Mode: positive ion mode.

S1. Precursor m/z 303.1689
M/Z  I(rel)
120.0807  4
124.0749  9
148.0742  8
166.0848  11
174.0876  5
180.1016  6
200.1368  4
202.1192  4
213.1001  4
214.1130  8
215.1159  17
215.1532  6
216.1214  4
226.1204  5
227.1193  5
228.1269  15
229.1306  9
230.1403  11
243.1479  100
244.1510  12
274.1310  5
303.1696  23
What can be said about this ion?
Best ion formula, uncertain: C17H23N2O3+. Possibly formed in the source. It comes off at 320 s.
Fragment ions: m/z 303.1696 C17H23N2O3+ (precursor); m/z 243.1479 C15H19N2O+; m/z 230.1403 C14H18N2O+•; m/z 215.1532 C14H19N2+; m/z 180.1016 C10H14NO2+; m/z 124.0749 C7H10NO+; m/z 120.0807 C8H10N+

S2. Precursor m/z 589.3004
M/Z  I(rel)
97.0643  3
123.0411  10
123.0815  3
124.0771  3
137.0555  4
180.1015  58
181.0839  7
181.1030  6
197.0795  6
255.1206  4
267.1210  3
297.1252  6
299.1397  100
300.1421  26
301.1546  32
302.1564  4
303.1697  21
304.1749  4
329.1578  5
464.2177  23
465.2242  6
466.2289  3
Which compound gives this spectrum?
[M+H]+ of C33H40N4O6; a weak lead is C=CC1=C(C)C(Cc2[nH]c(Cc3[nH]c(C=C4NC(=O)C(C)=C4CC)c(C)c3CCC(=O)O)c(CCC(=O)O)c2C)NC1=O or something close to it. Likely class: Tetrapyrroles and derivatives. It comes off at 441 s.
Fragment ions: m/z 464.2177 C26H30N3O5+; m/z 303.1697 C17H23N2O3+; m/z 301.1546 C17H21N2O3+; m/z 299.1397 C17H19N2O3+; m/z 180.1015 C10H14NO2+; m/z 137.0555 C3H9N2O4+

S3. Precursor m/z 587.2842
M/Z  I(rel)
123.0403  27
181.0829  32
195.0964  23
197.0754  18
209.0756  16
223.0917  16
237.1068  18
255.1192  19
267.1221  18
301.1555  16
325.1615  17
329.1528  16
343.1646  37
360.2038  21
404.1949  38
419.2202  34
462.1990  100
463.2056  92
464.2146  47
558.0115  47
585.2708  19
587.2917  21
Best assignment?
Likely formula C33H38N4O6 ([M+H]+, ion C33H39N4O6+). Likely class: Tetrapyrroles and derivatives. This scan alone may not settle the call. It comes off at 319 s.
Chance of each structure for C33H38N4O6 [M+H]+: C=CC1=C(C)C(Cc2[nH]c(C=c3[nH]c(=CC4=NC(=O)C(C)C4=CC)c(C)c3CCC(=O)O)c(CCC(=O)O)c2C)NC1=O 0.26; something else 0.74
Fragment ions: m/z 587.2917 C33H39N4O6+ (precursor); m/z 404.1949 C24H26N3O3+; m/z 360.2038 C20H28N2O4+•; m/z 343.1646 C19H23N2O4+; m/z 329.1528 C23H21O2+; m/z 325.1615 C15H23N3O5+•; m/z 301.1555 C20H19N3+•; m/z 267.1221 C14H19O5+; m/z 237.1068 C8H17N2O6+; m/z 223.0917 C7H15N2O6+; m/z 197.0754 C5H13N2O6+; m/z 195.0964 C6H15N2O5+

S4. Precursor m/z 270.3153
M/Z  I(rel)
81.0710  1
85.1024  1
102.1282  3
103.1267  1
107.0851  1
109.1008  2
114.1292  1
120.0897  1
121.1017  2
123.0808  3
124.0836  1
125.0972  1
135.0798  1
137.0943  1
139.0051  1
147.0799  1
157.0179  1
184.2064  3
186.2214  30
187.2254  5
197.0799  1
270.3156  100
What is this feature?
The ion is C18H40N+. This scan alone may not settle the call. It comes off at 402 s.
Fragment ions: m/z 270.3156 C18H40N+ (precursor); m/z 186.2214 C12H28N+; m/z 184.2064 C12H26N+; m/z 102.1282 C6H16N+

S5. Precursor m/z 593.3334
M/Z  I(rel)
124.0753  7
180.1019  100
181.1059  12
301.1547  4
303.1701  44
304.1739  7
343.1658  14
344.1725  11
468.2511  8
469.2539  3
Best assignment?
[M+H]+ of C33H44N4O6; best candidate, uncertain: Urobilinogen, CCC1=C(C)C(Cc2[nH]c(Cc3[nH]c(CC4NC(=O)C(C)=C4CC)c(C)c3CCC(=O)O)c(CCC(=O)O)c2C)NC1=O. Likely class: Tetrapyrroles and derivatives. It comes off at 347 s.
Chance of each structure for C33H44N4O6 [M+H]+: Urobilinogen, CCC1=C(C)C(Cc2[nH]c(Cc3[nH]c(CC4NC(=O)C(C)=C4CC)c(C)c3CCC(=O)O)c(CCC(=O)O)c2C)NC1=O 0.65; CCC1=C(C)C(Cc2[nH]c(Cc3[nH]c(CC4NC(=O)C(CC)=C4C)c(C)c3CCC(=O)O)c(CCC(=O)O)c2C)NC1=O 0.06; something else 0.29
Fragment ions: m/z 468.2511 C31H34NO3+; m/z 344.1725 C19H24N2O4+•; m/z 343.1658 C19H23N2O4+; m/z 303.1701 C17H23N2O3+; m/z 180.1019 C10H14NO2+; m/z 124.0753 C7H10NO+

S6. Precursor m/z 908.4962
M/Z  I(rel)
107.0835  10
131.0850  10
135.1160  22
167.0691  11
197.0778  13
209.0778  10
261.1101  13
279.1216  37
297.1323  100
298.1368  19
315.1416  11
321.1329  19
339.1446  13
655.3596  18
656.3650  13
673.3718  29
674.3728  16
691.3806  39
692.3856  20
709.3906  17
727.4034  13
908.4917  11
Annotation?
Likely formula C47H73NO16 ([M+H]+, ion C47H74NO16+). It comes off at 315 s.
Chance of each structure: Nystatin, CC1C=CC=CCCC=CC=CC=CC=CC(OC2OC(C)C(O)C(N)C2O)CC2OC(O)(CC(O)C(O)CCC(O)CC(O)CC(O)CC(=O)OC(C)C(C)C1O)CC(O)C2C(=O)O as [M+H-H2O]+ 0.14; CC1C=CC=CC=CC=CC=CC=CC=CC(OC2OC(C)C(O)C(N)C2O)CC2OC(O)(CC(O)CC(O)C(O)CCC(O)CC(O)CC(=O)OC(C)C(C)C1)CC(O)C2C(=O)O as [M+H]+ 0.12; CC1C=CC=CCCC=CC=CC=CC=CC(OC2OC(C)C(O)C(N)C2O)CC2OC(O)(CC(O)CC(O)C=CCC(O)CC(O)CC(=O)OC(C)C(C)C1O)CC(O)C2C(=O)O as [M+H]+ 0.06; CC1C=CC=CC=CC=CC=CC=CC=CC(OC2OC(C)C(O)C(N)C2O)CC2OC(O)(CCC2C(=O)O)CC(O)CC(O)C(O)CCC(O)CC(O)CC(=O)OC(C)C(C)C1O as [M+H]+ 0.05; CC1C=CC=CC=CC=CC=CC=CC=CC(OC2OC(C)C(O)C(N)C2O)CC2OC(O)(CC(O)CC(O)C(O)CCC(O)CC(O)CC(=O)OC(C)C(C)C1O)CC(O)C2C=O as [M+H]+ 0.03; something else 0.60
Fragment ions: m/z 908.4917 C47H74NO16+ (precursor); m/z 727.4034 C41H59O11+; m/z 692.3856 C33H58NO14+; m/z 674.3728 C33H56NO13+; m/z 656.3650 C33H54NO12+; m/z 339.1446 C17H23O7+; m/z 321.1329 C17H21O6+; m/z 315.1416 C15H23O7+; m/z 297.1323 C15H21O6+; m/z 279.1216 C15H19O5+; m/z 167.0691 C9H11O3+; m/z 135.1160 C10H15+; m/z 131.0850 C10H11+

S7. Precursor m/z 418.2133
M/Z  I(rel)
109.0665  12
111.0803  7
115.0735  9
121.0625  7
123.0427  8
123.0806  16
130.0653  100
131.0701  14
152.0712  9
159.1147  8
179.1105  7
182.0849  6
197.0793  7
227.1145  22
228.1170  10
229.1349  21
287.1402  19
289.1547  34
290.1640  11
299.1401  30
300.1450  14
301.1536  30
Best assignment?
Likely formula C25H27N3O3 ([M+H]+, ion C25H28N3O3+). This scan alone may not settle the call. It comes off at 360 s.
Fragment ions: m/z 301.1536 C17H21N2O3+; m/z 299.1401 C20H17N3+•; m/z 290.1640 C19H20N3+; m/z 289.1547 C16H21N2O3+; m/z 287.1402 C19H17N3+•; m/z 152.0712 C8H10NO2+; m/z 130.0653 C9H8N+; m/z 111.0803 C7H11O+

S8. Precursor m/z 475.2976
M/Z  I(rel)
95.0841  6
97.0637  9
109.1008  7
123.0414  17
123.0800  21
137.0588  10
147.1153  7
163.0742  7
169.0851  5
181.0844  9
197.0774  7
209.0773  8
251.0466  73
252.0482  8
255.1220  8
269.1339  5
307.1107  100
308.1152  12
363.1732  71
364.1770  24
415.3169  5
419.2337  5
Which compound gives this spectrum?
Likely formula C28H43O4P ([M+H]+, ion C28H44O4P+). It comes off at 501 s.

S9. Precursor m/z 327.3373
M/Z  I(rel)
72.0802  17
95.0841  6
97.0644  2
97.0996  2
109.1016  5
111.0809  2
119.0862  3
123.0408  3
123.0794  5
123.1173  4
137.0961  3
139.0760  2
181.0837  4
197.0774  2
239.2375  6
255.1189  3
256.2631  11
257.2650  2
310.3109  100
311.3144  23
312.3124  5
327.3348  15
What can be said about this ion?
Likely formula C20H42N2O ([M+H]+, ion C20H43N2O+). Likely class: Fatty Acyls. It comes off at 421 s.
Chance of each structure for C20H42N2O [M+H]+: palmitoylputrescine, CCCCCCCCCCCCCCCC(=O)NCCCCN 0.30; N-(2-aminoethyl)octadecanamide, CCCCCCCCCCCCCCCCCC(=O)NCCN 0.04; something else 0.66
Fragment ions: m/z 327.3348 C20H43N2O+ (precursor); m/z 310.3109 C20H40NO+; m/z 256.2631 C16H34NO+; m/z 239.2375 C16H31O+; m/z 123.1173 C9H15+; m/z 109.1016 C8H13+; m/z 72.0802 C4H10N+

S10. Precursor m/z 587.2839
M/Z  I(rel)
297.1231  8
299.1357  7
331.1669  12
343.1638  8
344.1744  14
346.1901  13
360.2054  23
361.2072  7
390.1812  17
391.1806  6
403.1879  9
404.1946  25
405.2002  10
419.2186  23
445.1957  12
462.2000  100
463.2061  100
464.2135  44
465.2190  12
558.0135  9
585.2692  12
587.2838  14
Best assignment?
Likely formula C33H38N4O6 ([M+H]+, ion C33H39N4O6+). Likely class: Tetrapyrroles and derivatives. It comes off at 316 s.
Chance of each structure for C33H38N4O6 [M+H]+: C=CC1=C(C)C(=O)NC1=CC1=NC(=Cc2[nH]c(CC3NC(=O)C(CC)=C3C)c(C)c2CCC(=O)O)C(CCC(=O)O)=C1C (in silico) 0.12; something else 0.88
Fragment ions: m/z 587.2838 C33H39N4O6+ (precursor); m/z 462.2000 C26H28N3O5+; m/z 404.1946 C24H26N3O3+; m/z 391.1806 C27H23N2O+; m/z 390.1812 C23H24N3O3+; m/z 360.2054 C23H26N3O+; m/z 346.1901 C22H24N3O+; m/z 344.1744 C22H22N3O+; m/z 343.1638 C19H23N2O4+; m/z 297.1231 C17H17N2O3+

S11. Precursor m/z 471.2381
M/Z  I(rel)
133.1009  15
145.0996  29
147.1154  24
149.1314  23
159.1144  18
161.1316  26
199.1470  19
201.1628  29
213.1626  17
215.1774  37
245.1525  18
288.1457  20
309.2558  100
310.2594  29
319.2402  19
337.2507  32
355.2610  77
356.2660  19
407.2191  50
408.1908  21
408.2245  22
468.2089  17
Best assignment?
By mass alone: 161.1316 C12H17+, 149.1314 C11H17+, 133.1009 C10H13+. It comes off at 312 s.

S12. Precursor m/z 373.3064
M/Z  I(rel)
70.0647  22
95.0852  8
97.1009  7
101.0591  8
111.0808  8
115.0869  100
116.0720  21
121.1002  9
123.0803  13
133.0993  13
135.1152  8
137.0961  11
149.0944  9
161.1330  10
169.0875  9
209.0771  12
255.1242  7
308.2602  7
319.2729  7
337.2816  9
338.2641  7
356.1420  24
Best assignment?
Likely formula C20H40N2O4 ([M+H]+, ion C20H41N2O4+). This scan alone may not settle the call. It comes off at 359 s.
Fragment ions: m/z 319.2729 C20H35N2O+; m/z 161.1330 C12H17+; m/z 137.0961 C9H13O+; m/z 121.1002 C9H13+; m/z 115.0869 C5H11N2O+; m/z 111.0808 C7H11O+; m/z 101.0591 C5H9O2+; m/z 97.1009 C7H13+; m/z 95.0852 C7H11+; m/z 70.0647 C4H8N+

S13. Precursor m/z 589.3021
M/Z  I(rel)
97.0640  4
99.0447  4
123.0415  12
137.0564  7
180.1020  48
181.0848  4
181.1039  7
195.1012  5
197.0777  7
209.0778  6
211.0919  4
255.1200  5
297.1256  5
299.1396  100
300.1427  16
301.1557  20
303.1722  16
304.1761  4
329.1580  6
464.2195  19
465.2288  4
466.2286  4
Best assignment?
Likely formula C33H40N4O6 ([M+H]+, ion C33H41N4O6+). Likely class: Tetrapyrroles and derivatives. It comes off at 442 s.
Chance of each structure for C33H40N4O6 [M+H]+: C=CC1=C(C)C(Cc2[nH]c(Cc3[nH]c(CC4NC(=O)C(C)=C4C=C)c(C)c3CCC(=O)O)c(CCC(=O)O)c2C)NC1=O 0.22; something else 0.78
Fragment ions: m/z 464.2195 C31H30NO3+; m/z 301.1557 C20H19N3+•; m/z 299.1396 C17H19N2O3+; m/z 195.1012 C11H15O3+; m/z 181.0848 C10H13O3+; m/z 180.1020 C10H14NO2+; m/z 99.0447 C5H7O2+

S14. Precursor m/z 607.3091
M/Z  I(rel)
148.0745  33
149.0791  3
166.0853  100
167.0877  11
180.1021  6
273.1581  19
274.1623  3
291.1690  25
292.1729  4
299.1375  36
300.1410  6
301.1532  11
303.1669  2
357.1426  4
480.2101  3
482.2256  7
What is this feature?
Likely formula C33H42N4O7 ([M+H]+, ion C33H43N4O7+). Likely class: Tetrapyrroles and derivatives. It comes off at 316 s.
Fragment ions: m/z 482.2256 C26H32N3O6+; m/z 357.1426 C19H21N2O5+; m/z 301.1532 C17H21N2O3+; m/z 299.1375 C17H19N2O3+; m/z 291.1690 C16H23N2O3+; m/z 273.1581 C16H21N2O2+; m/z 180.1021 C10H14NO2+; m/z 166.0853 C9H12NO2+; m/z 148.0745 C9H10NO+

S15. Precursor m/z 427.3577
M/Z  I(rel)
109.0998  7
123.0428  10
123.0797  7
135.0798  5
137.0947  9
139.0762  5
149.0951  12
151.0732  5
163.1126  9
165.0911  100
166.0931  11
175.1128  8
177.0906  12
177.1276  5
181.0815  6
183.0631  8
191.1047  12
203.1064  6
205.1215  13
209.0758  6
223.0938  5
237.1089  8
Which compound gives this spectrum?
The ion is C29H47O2+. This scan alone may not settle the call. It comes off at 521 s.
Fragment ions: m/z 205.1215 C13H17O2+; m/z 203.1064 C13H15O2+; m/z 177.1276 C12H17O+; m/z 177.0906 C11H13O2+; m/z 165.0911 C10H13O2+; m/z 149.0951 C10H13O+; m/z 135.0798 C9H11O+

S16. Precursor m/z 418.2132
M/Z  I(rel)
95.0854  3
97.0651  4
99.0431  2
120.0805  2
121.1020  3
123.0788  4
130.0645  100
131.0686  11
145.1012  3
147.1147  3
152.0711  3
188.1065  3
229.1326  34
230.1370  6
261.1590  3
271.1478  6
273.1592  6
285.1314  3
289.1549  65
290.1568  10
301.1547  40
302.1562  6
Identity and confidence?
Likely formula C25H27N3O3 ([M+H]+, ion C25H28N3O3+). It comes off at 355 s.
Fragment ions: m/z 301.1547 C17H21N2O3+; m/z 289.1549 C16H21N2O3+; m/z 273.1592 C16H21N2O2+; m/z 271.1478 C21H19+; m/z 229.1326 C14H17N2O+; m/z 130.0645 C9H8N+; m/z 97.0651 C6H9O+

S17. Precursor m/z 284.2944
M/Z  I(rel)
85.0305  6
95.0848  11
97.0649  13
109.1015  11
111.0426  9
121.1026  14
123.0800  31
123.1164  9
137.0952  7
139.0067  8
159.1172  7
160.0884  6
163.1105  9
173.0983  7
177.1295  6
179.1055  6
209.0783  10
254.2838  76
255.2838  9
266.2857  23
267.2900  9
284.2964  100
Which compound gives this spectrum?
Losses from the precursor: CH2O to 254.2838. Ranked ion formulas (unconfirmed): C18H38NO+ (score 0.90, explains 44%). The first would be C18H37NO as [M+H]+. Under C18H38NO+: fragment formulas: 254.2838 C17H36N+, 123.1164 C9H15+, 109.1015 C8H13+, 97.0649 C6H9O+, 95.0848 C7H11+. It comes off at 411 s.

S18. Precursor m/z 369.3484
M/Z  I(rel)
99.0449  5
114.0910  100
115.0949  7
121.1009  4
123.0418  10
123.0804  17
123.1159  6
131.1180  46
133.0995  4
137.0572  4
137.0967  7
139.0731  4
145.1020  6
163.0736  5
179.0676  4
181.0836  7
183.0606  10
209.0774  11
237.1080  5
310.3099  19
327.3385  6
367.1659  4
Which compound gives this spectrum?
By mass alone: 131.1180 C6H15N2O+, 123.1159 C9H15+. Ranked ion formulas (unconfirmed): C22H45N2O2+ (score 0.41, explains 46%). It comes off at 478 s.

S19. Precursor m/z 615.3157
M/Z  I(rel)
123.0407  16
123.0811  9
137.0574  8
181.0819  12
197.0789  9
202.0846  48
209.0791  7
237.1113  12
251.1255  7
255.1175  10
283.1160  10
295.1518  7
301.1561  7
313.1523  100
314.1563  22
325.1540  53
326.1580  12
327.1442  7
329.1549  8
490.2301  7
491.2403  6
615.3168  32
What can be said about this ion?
Best ion formula, uncertain: C33H44N4NaO6+. Likely class: Tetrapyrroles and derivatives. It comes off at 351 s.
Chance of each structure for C33H44N4O6 [M+Na]+: Urobilinogen, CCC1=C(C)C(Cc2[nH]c(Cc3[nH]c(CC4NC(=O)C(C)=C4CC)c(C)c3CCC(=O)O)c(CCC(=O)O)c2C)NC1=O 0.47; something else 0.53
Fragment ions: m/z 615.3168 C33H44N4NaO6+ (precursor); m/z 490.2301 C26H33N3NaO5+; m/z 327.1442 C17H19N4O3+; m/z 313.1523 C16H22N2NaO3+; m/z 301.1561 C20H22NaO+; m/z 255.1175 C20H15+; m/z 202.0846 C10H10N4O+•; m/z 181.0819 C5H13N2O5+; m/z 137.0574 C6H10NaO2+

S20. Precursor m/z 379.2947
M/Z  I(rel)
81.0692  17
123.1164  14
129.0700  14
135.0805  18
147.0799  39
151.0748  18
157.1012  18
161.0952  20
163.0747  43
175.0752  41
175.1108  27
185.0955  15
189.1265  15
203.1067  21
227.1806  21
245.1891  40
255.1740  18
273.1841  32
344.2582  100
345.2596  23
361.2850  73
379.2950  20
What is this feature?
Best ion formula, uncertain: C22H39N2O3+. It comes off at 324 s.
Fragment ions: m/z 379.2950 C22H39N2O3+ (precursor); m/z 361.2850 C22H37N2O2+; m/z 344.2582 C22H34NO2+; m/z 245.1891 C17H25O+; m/z 203.1067 C13H15O2+; m/z 189.1265 C13H17O+; m/z 185.0955 C13H13O+; m/z 175.1108 C12H15O+; m/z 175.0752 C11H11O2+; m/z 163.0747 C10H11O2+; m/z 161.0952 C11H13O+; m/z 157.1012 C12H13+; m/z 151.0748 C9H11O2+; m/z 147.0799 C10H11O+; m/z 135.0805 C9H11O+; m/z 129.0700 C10H9+; m/z 123.1164 C9H15+; m/z 81.0692 C6H9+

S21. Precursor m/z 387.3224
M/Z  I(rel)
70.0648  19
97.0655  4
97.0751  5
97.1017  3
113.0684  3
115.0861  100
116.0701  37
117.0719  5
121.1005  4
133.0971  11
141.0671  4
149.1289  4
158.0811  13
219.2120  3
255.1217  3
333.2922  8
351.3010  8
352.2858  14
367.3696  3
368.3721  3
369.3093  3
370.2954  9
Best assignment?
[M+H]+ of C21H42N2O4; a weak lead is 3-hydroxyhexadecanoyl ornithine, CCCCCCCCCCCCCC(O)CC(=O)NC(CCCN)C(=O)O or something close to it. Likely class: Carboxylic acids and derivatives. It comes off at 375 s.
Chance of each structure for C21H42N2O4 [M+H]+: 3-hydroxyhexadecanoyl ornithine, CCCCCCCCCCCCCC(O)CC(=O)NC(CCCN)C(=O)O 0.58; something else 0.42
Fragment ions: m/z 370.2954 C21H40NO4+; m/z 351.3010 C21H39N2O2+; m/z 158.0811 C7H12NO3+; m/z 133.0971 C5H13N2O2+; m/z 121.1005 C9H13+; m/z 116.0701 C5H10NO2+; m/z 115.0861 C5H11N2O+; m/z 97.0751 C5H9N2+; m/z 70.0648 C4H8N+

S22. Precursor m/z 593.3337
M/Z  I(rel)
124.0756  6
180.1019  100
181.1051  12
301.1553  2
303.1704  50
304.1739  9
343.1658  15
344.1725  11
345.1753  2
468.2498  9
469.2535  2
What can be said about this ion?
[M+H]+ of C33H44N4O6; best candidate, uncertain: Urobilinogen, CCC1=C(C)C(Cc2[nH]c(Cc3[nH]c(CC4NC(=O)C(C)=C4CC)c(C)c3CCC(=O)O)c(CCC(=O)O)c2C)NC1=O. Likely class: Tetrapyrroles and derivatives. It comes off at 350 s.
Chance of each structure for C33H44N4O6 [M+H]+: Urobilinogen, CCC1=C(C)C(Cc2[nH]c(Cc3[nH]c(CC4NC(=O)C(C)=C4CC)c(C)c3CCC(=O)O)c(CCC(=O)O)c2C)NC1=O 0.69; CCC1=C(C)C(Cc2[nH]c(Cc3[nH]c(CC4NC(=O)C(CC)=C4C)c(C)c3CCC(=O)O)c(CCC(=O)O)c2C)NC1=O 0.06; something else 0.25
Fragment ions: m/z 344.1725 C19H24N2O4+•; m/z 343.1658 C19H23N2O4+; m/z 303.1704 C17H23N2O3+; m/z 180.1019 C10H14NO2+; m/z 124.0756 C7H10NO+

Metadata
Study organism: Homo sapiens
Instrument: maXis
Preparation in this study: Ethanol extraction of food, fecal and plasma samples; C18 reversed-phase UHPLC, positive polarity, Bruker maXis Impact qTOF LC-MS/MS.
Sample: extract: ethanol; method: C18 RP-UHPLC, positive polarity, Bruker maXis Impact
Title: CIAO C18-LC-MS/MS Positive Polarity
Accession: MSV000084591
